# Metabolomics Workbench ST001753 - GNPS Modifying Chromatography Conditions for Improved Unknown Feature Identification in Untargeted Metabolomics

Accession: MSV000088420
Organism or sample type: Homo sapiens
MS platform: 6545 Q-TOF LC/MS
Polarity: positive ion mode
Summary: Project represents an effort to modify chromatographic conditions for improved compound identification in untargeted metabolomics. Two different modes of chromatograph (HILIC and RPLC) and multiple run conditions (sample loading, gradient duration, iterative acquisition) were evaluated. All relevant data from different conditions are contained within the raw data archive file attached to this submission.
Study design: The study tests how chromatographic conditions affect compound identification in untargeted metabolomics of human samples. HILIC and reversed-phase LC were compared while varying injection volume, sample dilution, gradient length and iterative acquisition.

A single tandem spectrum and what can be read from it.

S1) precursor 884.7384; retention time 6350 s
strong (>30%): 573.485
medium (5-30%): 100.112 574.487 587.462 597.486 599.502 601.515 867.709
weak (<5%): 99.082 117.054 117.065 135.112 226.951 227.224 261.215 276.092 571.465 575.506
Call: Losses from the precursor: NH3 to 867.709. By mass alone: 100.112 C6H14N+.
